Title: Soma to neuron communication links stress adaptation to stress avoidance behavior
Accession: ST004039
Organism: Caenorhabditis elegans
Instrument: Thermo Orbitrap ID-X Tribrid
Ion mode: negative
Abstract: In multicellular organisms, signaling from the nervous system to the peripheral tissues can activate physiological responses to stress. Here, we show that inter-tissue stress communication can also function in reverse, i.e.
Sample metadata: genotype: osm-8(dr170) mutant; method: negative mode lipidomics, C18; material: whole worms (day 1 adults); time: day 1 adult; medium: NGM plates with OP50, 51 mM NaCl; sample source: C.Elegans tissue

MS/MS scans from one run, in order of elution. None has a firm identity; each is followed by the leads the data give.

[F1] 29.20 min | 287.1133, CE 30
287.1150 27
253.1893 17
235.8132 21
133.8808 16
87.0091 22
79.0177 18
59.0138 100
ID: Tentative composition C13H19O7-. This scan alone may not settle the call. The spectrum may be mixed.
Peaks:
  287.1150 C13H19O7- precursor
  87.0091 C3H3O3-
  59.0138 C2H3O2-

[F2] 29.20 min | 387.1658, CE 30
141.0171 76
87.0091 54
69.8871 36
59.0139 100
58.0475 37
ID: The ion is C18H27O9-. This scan alone may not settle the call. The spectrum may be mixed.
Peaks:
  87.0091 C3H3O3-
  59.0139 C2H3O2-

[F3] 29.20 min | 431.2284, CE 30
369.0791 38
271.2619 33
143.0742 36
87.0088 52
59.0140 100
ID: Tentative composition C21H35O9-. This scan alone may not settle the call.
Peaks:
  87.0088 C3H3O3-
  59.0140 C2H3O2-

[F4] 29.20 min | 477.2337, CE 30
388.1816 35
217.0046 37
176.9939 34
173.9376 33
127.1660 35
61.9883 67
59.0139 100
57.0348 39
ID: Tentative composition C22H37O11-. This scan alone may not settle the call. Some main peaks are unassigned, so the spectrum may be mixed. The spectrum may be mixed.

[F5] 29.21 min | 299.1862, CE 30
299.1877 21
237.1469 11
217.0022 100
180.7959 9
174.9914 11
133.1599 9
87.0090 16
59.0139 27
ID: Tentative composition C16H27O5-. This ion alone may not settle the call. Some main peaks are unassigned, so the spectrum may be mixed. The spectrum may be mixed.

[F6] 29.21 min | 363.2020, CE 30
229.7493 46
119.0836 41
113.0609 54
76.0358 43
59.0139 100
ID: Tentative composition C17H31O8-. The spectrum may be mixed.
Peaks:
  113.0609 C6H9O2-
  59.0139 C2H3O2-

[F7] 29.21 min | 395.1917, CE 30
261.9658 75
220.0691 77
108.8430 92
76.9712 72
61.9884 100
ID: Tentative composition C17H31O10-. This ion alone may not settle the call. Some main peaks are unassigned, so the spectrum may be mixed.

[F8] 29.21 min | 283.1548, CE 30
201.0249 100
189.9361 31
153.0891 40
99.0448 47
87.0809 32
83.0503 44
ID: Tentative composition C15H23O5-. This scan alone may not settle the call. The spectrum may be mixed.

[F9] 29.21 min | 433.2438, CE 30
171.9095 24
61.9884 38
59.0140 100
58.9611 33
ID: The ion is C21H37O9-. This scan alone may not settle the call. The spectrum may be mixed.
Peaks:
  59.0140 C2H3O2-

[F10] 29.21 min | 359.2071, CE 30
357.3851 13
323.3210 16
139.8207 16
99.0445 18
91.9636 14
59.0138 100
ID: Tentative composition C18H31O7-. The spectrum may be mixed.
Peaks:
  99.0445 C5H7O2-
  59.0138 C2H3O2-

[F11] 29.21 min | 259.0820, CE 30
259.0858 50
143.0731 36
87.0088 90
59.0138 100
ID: Tentative composition C11H15O7-. The spectrum may be mixed.
Peaks:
  87.0088 C3H3O3-
  59.0138 C2H3O2-

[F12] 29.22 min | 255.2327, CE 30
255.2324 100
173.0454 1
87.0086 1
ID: Tentative composition C16H31O2-. This scan alone may not settle the call.

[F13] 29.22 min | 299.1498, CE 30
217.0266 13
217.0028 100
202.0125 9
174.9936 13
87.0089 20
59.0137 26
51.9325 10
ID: Tentative composition C15H23O6-. This ion alone may not settle the call. Some main peaks are unassigned, so the spectrum may be mixed. The spectrum may be mixed.

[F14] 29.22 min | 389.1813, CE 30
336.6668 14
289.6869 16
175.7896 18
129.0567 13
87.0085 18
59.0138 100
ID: Tentative composition C18H29O9-.
Peaks:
  129.0567 C6H9O3-
  87.0085 C3H3O3-
  59.0138 C2H3O2-

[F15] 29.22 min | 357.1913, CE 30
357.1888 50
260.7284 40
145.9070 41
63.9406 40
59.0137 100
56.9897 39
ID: Tentative composition C18H29O7-. Some main peaks are unassigned, so the spectrum may be mixed. The spectrum may be mixed.

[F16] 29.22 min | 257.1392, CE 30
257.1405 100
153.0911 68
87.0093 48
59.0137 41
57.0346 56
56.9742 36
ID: Tentative composition C13H21O5-. The spectrum may be mixed.
Peaks:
  257.1405 C13H21O5- precursor
  153.0911 C9H13O2-
  87.0093 C3H3O3-
  59.0137 C2H3O2-
  57.0346 C3H5O-

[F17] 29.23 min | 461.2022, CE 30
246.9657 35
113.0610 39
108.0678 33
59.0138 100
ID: Tentative composition C21H33O11-. The spectrum may be mixed.
Peaks:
  113.0610 C6H9O2-
  59.0138 C2H3O2-

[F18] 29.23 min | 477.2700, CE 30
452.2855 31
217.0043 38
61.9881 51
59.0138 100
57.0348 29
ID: Tentative composition C23H41O10-. This ion alone may not settle the call. The spectrum may be mixed.
Peaks:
  59.0138 C2H3O2-
  57.0348 C3H5O-

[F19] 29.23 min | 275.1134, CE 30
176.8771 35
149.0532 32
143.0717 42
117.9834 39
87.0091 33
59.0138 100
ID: Tentative composition C12H19O7-. The spectrum may be mixed.
Peaks:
  143.0717 C7H11O3-
  87.0091 C3H3O3-
  59.0138 C2H3O2-
